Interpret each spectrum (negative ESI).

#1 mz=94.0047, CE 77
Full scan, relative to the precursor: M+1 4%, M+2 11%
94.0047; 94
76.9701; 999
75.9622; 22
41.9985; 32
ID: Likely inorganic or metal-containing ion. Retention time: 11.7 min.

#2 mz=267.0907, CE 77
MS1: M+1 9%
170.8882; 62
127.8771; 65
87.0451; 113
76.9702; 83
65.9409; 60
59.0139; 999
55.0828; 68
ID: Ion formula probably C10H19O6S-. Retention time: 11.7 min.

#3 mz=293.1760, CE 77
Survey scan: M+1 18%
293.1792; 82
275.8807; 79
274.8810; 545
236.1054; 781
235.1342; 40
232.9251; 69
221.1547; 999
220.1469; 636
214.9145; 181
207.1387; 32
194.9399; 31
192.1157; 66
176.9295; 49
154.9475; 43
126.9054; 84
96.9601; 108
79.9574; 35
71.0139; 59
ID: Low-mass fragments fit 71.0139 C3H3O2-. Candidate ion formulas, none certain: C17H25O4- 0.88. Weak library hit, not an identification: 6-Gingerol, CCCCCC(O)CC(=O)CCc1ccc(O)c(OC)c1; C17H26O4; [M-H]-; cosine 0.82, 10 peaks. Retention time: 11.7 min.

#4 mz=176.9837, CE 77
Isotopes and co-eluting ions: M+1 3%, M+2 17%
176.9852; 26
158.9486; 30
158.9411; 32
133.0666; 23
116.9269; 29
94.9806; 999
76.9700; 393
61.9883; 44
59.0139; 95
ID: Likely inorganic or metal-containing ion. Retention time: 11.7 min.

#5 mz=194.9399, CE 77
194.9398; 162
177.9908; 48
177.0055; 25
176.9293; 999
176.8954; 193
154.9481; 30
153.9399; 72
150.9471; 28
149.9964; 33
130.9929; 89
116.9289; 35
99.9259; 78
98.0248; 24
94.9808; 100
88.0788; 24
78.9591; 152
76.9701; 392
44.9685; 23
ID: Likely inorganic or metal-containing ion. The spectrum may be mixed. Retention time: 11.7 min.

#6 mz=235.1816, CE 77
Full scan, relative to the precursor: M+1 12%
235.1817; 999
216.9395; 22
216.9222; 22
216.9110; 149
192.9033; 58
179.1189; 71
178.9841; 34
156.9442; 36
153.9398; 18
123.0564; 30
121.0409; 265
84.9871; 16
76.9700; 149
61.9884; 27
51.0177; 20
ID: Precursor loses C4H8 to 179.1189. Low-mass fragments fit 123.0564 C6H7N2O-. Retention time: 11.7 min.

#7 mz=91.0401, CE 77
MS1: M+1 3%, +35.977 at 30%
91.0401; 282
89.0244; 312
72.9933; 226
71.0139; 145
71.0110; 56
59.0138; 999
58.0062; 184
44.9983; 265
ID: Precursor loses CH4O to 59.0138, C2H6O to 44.9983. [M-H]- of C3H8O3; best candidate, uncertain: Glycerol, OCC(O)CO. Retention time: 11.7 min.
Ranked candidates for C3H8O3 [M-H]-: 0.67 Glycerol, OCC(O)CO | 0.33 not listed

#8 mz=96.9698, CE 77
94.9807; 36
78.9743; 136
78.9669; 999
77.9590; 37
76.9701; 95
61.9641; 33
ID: Likely inorganic or metal-containing ion. The spectrum may be mixed. Retention time: 11.7 min.

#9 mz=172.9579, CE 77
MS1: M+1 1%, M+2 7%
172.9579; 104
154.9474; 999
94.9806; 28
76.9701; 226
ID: Likely inorganic or metal-containing ion. Retention time: 11.7 min.

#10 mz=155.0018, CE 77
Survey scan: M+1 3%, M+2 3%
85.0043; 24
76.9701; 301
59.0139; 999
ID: Ion formula probably C3H7O5S-. The call may need more than this one scan. Retention time: 11.7 min.
Ranked candidates for C3H8O5S [M-H]-: 0.45 LLQ, O=S(=O)(O)CC(O)CO | 0.03 2,2-dihydroxypropane-1-sulfonic acid, CC(O)(O)CS(=O)(=O)O | 0.52 not listed

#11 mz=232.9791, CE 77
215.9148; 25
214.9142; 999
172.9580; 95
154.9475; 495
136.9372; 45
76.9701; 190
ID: Likely inorganic or metal-containing ion. The spectrum may be mixed. Retention time: 11.7 min.

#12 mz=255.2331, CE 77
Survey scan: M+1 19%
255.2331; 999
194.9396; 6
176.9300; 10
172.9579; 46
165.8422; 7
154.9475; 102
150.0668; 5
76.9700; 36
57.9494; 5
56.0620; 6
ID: Ion formula C16H31O2-; adduct and structure open. Retention time: 11.7 min.

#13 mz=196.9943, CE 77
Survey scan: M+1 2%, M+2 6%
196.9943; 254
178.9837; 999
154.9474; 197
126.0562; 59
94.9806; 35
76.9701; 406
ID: Likely inorganic or metal-containing ion. Retention time: 11.7 min.

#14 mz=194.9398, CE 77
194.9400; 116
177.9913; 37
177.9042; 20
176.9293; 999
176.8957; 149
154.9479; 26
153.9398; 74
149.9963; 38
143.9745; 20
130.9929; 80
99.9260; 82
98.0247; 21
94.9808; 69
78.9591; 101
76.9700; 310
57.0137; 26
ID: Likely inorganic or metal-containing ion. The spectrum may be mixed. Retention time: 11.7 min.

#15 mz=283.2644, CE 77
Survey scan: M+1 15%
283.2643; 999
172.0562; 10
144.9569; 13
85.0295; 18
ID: Ion formula probably C18H35O2-. Retention time: 11.7 min.

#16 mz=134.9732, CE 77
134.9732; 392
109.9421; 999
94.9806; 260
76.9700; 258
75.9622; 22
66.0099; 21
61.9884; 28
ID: Likely inorganic or metal-containing ion. Retention time: 11.7 min.

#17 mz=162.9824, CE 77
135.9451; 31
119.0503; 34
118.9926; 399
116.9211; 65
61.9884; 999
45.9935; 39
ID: Precursor loses CO2 to 118.9926. Ion formula probably C3F5O2-. The call may need more than this one scan. Some main peaks are unassigned, so the spectrum may be mixed. The spectrum may be mixed. Retention time: 11.7 min.

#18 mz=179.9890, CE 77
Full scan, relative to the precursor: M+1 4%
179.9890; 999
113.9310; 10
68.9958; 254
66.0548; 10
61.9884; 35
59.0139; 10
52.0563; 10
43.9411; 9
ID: Ion formula probably C3F6NO-. Retention time: 11.7 min.

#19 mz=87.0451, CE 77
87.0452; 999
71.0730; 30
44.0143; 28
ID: Ion formula probably C4H7O2-. This scan alone may not settle the call. The spectrum may be mixed. Retention time: 11.7 min.

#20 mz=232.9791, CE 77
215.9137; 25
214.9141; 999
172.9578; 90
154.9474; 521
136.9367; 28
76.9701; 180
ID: Likely inorganic or metal-containing ion. The spectrum may be mixed. Retention time: 11.7 min.

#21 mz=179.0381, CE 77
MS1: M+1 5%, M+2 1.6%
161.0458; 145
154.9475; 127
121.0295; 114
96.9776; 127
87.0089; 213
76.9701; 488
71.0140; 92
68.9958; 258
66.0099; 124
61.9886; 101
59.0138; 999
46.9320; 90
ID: Low-mass fragments fit 87.0089 C3H3O3-, 71.0140 C3H3O2-, 59.0138 C2H3O2-. Candidate ion formulas, none certain: C6H11O4S- 0.36. Retention time: 11.7 min.

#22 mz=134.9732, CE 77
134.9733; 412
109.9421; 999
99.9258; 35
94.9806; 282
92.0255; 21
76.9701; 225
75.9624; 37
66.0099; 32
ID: Likely inorganic or metal-containing ion. Retention time: 11.7 min.

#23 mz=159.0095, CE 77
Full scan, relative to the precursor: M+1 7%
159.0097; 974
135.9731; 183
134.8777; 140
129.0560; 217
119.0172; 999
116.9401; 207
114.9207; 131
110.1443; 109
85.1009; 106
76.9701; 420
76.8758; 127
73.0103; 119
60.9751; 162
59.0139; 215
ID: No annotation. Retention time: 11.7 min.

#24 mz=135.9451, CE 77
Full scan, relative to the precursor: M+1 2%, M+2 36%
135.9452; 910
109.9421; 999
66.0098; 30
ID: Likely inorganic or metal-containing ion. Retention time: 11.7 min.

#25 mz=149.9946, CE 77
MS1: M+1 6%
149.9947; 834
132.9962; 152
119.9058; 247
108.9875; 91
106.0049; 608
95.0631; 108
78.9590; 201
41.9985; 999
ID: Precursor loses CO2 to 106.0049. Ion C5N3O3-, likely [M-H]- of C5HN3O3; structure open. Retention time: 11.7 min.

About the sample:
Sample origin: Mus musculus
Acquired on: Thermo orbitrap exploris 240
Preparation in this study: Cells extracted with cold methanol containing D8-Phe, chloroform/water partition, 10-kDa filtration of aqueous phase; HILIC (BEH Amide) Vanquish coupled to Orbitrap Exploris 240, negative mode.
Run details: time: 6 h; material: differentiated brown adipocytes; genotype: MBC knockout; treatment: 13C-labelled BCAA (Leu, Ile, Val) tracer; Cell
Project: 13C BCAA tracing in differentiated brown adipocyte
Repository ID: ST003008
